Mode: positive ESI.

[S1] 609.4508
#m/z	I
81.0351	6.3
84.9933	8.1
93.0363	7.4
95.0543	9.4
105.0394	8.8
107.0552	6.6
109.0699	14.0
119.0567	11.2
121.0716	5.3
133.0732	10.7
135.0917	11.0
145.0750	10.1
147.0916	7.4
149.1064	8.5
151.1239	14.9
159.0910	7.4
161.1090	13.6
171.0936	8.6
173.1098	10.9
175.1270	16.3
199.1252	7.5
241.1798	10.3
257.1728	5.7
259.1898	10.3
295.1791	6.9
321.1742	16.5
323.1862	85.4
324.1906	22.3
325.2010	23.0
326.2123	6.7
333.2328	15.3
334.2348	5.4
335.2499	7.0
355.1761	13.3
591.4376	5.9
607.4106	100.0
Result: By mass alone: 135.0917 C8H11N2+. No formula scored well. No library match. It comes off at 522 s.

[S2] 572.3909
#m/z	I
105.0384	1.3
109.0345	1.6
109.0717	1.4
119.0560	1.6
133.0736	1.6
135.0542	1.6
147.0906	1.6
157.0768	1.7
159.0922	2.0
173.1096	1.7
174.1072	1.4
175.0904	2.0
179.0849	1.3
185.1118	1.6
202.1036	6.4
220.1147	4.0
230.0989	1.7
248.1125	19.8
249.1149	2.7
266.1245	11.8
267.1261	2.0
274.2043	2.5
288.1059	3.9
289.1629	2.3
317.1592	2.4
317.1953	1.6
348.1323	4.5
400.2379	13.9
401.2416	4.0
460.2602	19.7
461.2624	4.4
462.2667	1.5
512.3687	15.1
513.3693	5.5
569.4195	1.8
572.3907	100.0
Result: Losses from the precursor: C2H4O2 to 512.3687. No formula scored well. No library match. It comes off at 532 s.

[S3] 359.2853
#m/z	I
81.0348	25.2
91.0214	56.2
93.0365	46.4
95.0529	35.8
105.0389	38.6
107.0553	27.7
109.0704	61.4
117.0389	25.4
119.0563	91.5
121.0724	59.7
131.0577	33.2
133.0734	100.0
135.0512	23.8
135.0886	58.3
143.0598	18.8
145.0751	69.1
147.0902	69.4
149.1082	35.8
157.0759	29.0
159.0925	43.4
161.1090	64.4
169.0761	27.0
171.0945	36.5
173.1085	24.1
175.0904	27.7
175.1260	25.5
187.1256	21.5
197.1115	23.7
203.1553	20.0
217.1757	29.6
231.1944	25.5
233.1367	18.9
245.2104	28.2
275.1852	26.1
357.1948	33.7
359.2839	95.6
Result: By mass alone: 157.0759 C10H9N2+, 143.0598 C9H7N2+. No formula scored well. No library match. It comes off at 484 s.

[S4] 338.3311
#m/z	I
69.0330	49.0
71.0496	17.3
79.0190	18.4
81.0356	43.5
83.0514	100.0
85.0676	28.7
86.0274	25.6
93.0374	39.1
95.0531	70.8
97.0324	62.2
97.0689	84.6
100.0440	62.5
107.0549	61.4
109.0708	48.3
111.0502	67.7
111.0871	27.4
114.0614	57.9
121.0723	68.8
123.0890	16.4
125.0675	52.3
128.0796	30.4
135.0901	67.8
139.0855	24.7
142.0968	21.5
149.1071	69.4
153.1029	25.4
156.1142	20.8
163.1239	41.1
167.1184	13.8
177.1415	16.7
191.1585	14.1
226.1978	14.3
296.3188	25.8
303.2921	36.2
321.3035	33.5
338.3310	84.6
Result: Losses from the precursor: NH3 to 321.3035, H2O + NH3 to 303.2921, C2H2O to 296.3188. By mass alone: 71.0496 C4H7O+. No formula scored well. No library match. It comes off at 524 s.

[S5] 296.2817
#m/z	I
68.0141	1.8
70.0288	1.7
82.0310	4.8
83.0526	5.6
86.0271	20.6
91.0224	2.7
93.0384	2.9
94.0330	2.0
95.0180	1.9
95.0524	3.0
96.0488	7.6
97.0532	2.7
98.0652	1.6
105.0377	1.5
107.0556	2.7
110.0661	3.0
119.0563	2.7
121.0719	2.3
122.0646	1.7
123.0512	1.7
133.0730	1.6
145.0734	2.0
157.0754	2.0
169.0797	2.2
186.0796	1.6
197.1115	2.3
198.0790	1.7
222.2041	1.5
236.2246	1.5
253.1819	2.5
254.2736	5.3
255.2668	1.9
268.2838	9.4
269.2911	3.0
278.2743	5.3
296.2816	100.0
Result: By mass alone: 70.0288 C3H4NO+. No formula scored well. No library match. It comes off at 482 s.

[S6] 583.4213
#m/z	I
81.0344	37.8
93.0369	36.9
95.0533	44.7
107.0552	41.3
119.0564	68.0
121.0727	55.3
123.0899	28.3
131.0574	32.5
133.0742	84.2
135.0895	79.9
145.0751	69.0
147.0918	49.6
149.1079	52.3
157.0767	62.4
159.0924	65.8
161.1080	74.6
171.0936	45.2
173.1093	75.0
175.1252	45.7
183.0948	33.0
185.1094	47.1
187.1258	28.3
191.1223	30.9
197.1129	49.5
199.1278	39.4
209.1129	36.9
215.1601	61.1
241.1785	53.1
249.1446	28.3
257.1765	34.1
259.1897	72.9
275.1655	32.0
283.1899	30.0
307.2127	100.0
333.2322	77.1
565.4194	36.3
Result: By mass alone: 149.1079 C9H13N2+. No formula scored well. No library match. It comes off at 510 s.

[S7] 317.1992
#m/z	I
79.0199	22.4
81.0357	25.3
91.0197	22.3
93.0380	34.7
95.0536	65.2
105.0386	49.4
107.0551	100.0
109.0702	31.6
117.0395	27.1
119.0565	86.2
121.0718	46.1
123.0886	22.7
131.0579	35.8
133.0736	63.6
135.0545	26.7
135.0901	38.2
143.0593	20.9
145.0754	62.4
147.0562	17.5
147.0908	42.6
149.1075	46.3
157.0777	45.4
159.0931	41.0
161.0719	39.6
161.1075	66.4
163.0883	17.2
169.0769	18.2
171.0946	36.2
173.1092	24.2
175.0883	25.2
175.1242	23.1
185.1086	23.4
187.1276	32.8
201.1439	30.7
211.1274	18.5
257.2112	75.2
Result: By mass alone: 161.1075 C10H13N2+, 149.1075 C9H13N2+, 145.0754 C9H9N2+. No formula scored well. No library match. It comes off at 488 s.

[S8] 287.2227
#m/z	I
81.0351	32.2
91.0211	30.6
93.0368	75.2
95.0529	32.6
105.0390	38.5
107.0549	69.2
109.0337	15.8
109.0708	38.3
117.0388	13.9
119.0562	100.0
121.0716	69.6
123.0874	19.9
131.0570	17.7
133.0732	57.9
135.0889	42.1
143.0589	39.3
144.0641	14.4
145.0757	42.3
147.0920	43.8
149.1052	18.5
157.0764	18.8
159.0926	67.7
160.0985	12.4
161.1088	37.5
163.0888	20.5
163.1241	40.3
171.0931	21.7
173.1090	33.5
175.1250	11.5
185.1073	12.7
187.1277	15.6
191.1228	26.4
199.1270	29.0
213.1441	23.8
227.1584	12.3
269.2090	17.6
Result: By mass alone: 157.0764 C10H9N2+, 145.0757 C9H9N2+. No formula scored well. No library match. It comes off at 513 s.

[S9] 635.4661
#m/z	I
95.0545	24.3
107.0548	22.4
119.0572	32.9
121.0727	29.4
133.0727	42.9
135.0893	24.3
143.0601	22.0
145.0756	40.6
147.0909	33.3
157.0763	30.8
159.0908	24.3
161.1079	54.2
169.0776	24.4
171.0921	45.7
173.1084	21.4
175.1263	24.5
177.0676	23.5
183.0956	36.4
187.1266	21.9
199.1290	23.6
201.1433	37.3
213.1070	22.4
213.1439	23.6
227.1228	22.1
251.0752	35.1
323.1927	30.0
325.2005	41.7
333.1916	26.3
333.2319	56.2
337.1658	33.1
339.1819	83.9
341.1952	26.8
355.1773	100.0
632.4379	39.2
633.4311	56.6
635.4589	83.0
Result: By mass alone: 171.0921 C11H11N2+, 161.1079 C10H13N2+, 157.0763 C10H9N2+, 145.0756 C9H9N2+, 143.0601 C9H7N2+. No formula scored well. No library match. It comes off at 494 s.

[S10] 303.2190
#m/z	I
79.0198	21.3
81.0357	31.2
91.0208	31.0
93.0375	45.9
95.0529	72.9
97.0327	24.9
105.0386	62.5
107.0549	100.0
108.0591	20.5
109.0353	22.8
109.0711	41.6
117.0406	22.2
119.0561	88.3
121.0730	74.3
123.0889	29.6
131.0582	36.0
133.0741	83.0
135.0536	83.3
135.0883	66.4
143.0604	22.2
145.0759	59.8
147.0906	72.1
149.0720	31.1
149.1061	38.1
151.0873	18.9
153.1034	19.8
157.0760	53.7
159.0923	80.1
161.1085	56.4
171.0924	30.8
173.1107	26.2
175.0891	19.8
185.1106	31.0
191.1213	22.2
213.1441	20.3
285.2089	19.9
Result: Losses from the precursor: H2O to 285.2089. By mass alone: 157.0760 C10H9N2+, 145.0759 C9H9N2+, 143.0604 C9H7N2+. No formula scored well. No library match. It comes off at 502 s.

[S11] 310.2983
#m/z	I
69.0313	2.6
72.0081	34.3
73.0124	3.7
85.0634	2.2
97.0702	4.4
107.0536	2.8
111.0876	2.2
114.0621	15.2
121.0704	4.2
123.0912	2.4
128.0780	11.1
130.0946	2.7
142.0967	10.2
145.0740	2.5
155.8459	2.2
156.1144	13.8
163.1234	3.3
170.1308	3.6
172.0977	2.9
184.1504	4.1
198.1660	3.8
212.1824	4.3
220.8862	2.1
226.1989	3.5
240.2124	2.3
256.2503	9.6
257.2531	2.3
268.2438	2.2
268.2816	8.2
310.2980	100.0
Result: By mass alone: 72.0081 C2H2NO2+. No formula scored well. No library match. It comes off at 489 s.

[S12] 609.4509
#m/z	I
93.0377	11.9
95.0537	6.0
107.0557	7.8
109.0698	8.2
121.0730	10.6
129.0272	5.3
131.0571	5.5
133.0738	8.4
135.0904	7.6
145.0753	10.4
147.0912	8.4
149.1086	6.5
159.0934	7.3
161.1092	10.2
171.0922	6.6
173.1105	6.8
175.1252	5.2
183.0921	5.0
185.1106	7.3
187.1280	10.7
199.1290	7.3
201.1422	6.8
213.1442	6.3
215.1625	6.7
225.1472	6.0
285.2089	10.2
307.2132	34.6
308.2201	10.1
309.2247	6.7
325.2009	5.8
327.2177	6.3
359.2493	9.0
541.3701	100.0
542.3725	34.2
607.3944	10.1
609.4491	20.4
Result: By mass alone: 171.0922 C11H11N2+. No formula scored well. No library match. It comes off at 481 s.

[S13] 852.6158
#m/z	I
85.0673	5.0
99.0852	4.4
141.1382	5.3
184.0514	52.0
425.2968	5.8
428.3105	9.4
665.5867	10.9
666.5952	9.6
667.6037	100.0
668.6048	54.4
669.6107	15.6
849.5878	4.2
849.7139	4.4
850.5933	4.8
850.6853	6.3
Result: Ion formula probably C48H87NO9P+. It comes off at 514 s.
Annotated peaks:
667.6037: C45H79O3+
666.5952: C41H81NO3P+

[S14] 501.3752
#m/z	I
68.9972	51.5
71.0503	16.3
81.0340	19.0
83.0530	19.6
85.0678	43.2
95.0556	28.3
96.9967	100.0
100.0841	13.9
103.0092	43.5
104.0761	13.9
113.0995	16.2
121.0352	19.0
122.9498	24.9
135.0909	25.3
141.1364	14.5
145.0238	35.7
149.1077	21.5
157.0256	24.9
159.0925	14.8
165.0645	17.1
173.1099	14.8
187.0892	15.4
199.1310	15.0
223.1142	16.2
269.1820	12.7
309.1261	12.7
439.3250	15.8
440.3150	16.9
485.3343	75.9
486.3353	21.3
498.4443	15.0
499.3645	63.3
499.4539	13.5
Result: By mass alone: 149.1077 C9H13N2+, 81.0340 C5H5O+. No formula scored well. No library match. It comes off at 479 s.

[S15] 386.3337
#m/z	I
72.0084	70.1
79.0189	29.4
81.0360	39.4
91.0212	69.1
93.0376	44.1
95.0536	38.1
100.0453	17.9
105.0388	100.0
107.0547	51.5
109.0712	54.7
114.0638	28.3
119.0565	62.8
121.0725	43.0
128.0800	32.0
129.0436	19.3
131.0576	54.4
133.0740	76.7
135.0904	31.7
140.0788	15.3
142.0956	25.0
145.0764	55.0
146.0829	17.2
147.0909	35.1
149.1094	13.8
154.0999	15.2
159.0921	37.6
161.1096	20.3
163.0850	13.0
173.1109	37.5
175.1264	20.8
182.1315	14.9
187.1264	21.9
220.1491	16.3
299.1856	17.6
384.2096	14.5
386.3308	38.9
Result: By mass alone: 145.0764 C9H9N2+, 72.0084 C2H2NO2+. No formula scored well. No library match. It comes off at 502 s.

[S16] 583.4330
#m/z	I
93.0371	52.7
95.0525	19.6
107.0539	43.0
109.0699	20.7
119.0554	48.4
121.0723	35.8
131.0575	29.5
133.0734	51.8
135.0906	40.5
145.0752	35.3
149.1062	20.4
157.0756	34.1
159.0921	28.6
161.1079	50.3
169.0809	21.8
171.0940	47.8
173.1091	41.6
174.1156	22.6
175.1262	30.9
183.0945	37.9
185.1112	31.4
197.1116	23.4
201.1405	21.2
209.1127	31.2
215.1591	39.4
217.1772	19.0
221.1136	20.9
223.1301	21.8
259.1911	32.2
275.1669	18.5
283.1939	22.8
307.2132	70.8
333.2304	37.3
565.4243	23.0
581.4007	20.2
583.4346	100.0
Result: By mass alone: 161.1079 C10H13N2+, 157.0756 C10H9N2+. No formula scored well. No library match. It comes off at 512 s.

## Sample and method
Sample origin: Sarcophyton glaucum
Acquired on: maXis
Preparation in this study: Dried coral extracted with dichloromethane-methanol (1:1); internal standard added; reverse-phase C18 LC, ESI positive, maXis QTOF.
Method: C18 reverse phase, ESI positive, maXis
Extract: dichloromethane-methanol (1:1)
Material: soft coral tissue, dried
Latitude and longitude as deposited: 7.27 N, 134.53 E
Genotype: clade F
Study: Sarcophyton coral samples from Palau
